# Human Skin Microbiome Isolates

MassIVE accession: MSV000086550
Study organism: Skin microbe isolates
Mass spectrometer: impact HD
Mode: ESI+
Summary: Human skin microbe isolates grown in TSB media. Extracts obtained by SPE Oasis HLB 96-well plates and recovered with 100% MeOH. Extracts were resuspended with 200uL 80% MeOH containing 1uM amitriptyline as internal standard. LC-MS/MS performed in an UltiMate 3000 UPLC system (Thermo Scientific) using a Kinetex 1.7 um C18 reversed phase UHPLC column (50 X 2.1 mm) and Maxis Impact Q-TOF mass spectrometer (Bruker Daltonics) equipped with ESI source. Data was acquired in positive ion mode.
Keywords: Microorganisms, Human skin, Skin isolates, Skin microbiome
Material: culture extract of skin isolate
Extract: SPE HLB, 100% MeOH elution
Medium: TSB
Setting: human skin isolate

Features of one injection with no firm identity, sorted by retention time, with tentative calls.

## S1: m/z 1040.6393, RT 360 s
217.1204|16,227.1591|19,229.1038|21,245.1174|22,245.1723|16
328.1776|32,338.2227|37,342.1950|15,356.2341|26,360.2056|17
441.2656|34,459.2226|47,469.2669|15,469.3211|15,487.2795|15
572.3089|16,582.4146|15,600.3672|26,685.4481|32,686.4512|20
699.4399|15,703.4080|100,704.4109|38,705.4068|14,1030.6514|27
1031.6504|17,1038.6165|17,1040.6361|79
No confident formula. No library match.

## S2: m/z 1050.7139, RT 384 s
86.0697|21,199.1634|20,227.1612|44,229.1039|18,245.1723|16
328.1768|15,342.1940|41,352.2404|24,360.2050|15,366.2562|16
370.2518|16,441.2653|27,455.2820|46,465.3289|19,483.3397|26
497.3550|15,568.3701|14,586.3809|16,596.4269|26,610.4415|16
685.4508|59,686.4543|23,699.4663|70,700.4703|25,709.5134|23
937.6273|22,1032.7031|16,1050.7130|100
Losses from the precursor: H2O to 1032.7031. No confident formula. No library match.

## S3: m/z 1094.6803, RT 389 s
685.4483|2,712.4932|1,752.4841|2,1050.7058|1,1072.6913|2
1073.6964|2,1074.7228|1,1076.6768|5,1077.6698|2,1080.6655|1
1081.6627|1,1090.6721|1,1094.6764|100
Ion formula probably C58H92N7O13+. This scan alone may not settle the call.

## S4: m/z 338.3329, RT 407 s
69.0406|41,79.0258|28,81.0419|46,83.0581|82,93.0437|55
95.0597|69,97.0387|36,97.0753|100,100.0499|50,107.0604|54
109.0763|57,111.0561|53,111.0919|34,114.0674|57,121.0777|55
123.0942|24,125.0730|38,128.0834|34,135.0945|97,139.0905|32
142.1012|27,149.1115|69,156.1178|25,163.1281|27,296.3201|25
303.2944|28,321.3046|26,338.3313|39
Losses from the precursor: NH3 to 321.3046, H2O + NH3 to 303.2944. By mass alone: 111.0919 C6H11N2+, 109.0763 C6H9N2+, 107.0604 C6H7N2+. No confident formula. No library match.

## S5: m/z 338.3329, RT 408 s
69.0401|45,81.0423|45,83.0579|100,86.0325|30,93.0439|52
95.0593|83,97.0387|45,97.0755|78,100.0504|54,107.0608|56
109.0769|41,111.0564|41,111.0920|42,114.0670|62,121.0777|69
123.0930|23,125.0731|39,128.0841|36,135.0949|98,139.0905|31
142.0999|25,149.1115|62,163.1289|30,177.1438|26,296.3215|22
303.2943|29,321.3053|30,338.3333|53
Losses from the precursor: NH3 to 321.3053, H2O + NH3 to 303.2943, C2H2O to 296.3215. By mass alone: 111.0920 C6H11N2+, 107.0608 C6H7N2+, 100.0504 C3H6N3O+, 97.0755 C5H9N2+. No confident formula. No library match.

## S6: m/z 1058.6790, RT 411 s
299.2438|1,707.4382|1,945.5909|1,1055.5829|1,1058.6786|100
C53H93N7NaO13+; most likely C53H93N7O13 as [M+Na]+. No structure assigned. This scan alone may not settle the call. Estimated probability 0.74.
Peak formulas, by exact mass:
m/z 1058.6786 precursor
m/z 707.4382 C39H63O11+
m/z 299.2438 C15H31N4O2+

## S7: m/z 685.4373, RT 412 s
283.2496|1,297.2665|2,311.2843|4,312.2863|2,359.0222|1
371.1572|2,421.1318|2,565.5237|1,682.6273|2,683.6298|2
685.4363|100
Ion formula C42H63NaO4P+; adduct and structure open. This ion alone may not settle the call.

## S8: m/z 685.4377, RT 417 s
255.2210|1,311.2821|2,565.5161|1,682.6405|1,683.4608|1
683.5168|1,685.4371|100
Ion formula C42H63NaO4P+; adduct and structure open. This ion alone may not settle the call.

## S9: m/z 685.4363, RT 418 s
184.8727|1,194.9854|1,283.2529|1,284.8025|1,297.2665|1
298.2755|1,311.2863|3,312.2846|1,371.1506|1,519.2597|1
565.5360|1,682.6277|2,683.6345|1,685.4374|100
Ion formula probably C42H63NaO4P+. This ion alone may not settle the call.

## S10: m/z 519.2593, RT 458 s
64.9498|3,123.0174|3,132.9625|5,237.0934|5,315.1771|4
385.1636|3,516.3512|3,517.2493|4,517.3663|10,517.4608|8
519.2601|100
Ion formula probably C27H34F3N4O3+. This scan alone may not settle the call.

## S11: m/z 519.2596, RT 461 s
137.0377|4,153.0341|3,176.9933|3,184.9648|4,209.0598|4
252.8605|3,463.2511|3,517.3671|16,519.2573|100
Ion formula probably C27H34F3N4O3+. This scan alone may not settle the call.

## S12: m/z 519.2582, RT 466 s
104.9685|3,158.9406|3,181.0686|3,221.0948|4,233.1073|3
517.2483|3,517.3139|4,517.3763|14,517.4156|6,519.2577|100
Ion formula probably C27H34F3N4O3+. This scan alone may not settle the call.

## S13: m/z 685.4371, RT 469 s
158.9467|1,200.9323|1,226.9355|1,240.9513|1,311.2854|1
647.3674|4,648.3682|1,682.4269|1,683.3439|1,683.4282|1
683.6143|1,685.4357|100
Ion formula C42H63NaO4P+; adduct and structure open. This ion alone may not settle the call.

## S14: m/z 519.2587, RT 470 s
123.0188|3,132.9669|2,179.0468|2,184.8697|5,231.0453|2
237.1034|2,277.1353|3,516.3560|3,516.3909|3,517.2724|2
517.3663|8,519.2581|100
Ion formula probably C27H34F3N4O3+. This scan alone may not settle the call.

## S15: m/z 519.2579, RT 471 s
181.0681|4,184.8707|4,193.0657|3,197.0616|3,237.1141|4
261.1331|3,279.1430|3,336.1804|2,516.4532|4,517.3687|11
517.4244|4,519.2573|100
Ion formula probably C27H34F3N4O3+. This scan alone may not settle the call.

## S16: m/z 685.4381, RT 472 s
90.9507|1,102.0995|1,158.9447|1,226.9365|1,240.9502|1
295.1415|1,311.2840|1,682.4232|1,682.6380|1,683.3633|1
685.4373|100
Ion formula C42H63NaO4P+; adduct and structure open. This ion alone may not settle the call.

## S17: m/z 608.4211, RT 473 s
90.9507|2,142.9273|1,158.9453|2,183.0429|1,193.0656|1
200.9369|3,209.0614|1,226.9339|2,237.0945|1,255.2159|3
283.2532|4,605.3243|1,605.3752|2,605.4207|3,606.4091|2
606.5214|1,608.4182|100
Ion formula probably C31H64NO6P2+. This scan alone may not settle the call.

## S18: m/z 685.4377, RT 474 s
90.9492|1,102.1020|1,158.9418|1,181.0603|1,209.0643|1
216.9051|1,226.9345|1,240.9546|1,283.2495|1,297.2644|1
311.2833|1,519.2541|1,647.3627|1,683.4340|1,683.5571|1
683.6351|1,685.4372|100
Ion formula C42H63NaO4P+; adduct and structure open. This ion alone may not settle the call.

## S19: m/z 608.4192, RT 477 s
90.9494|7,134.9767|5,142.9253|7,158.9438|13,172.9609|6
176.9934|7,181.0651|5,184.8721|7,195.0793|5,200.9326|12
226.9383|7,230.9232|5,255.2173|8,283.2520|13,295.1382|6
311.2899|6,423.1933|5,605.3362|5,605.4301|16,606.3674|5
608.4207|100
Ion formula probably C31H64NO6P2+. This scan alone may not settle the call.
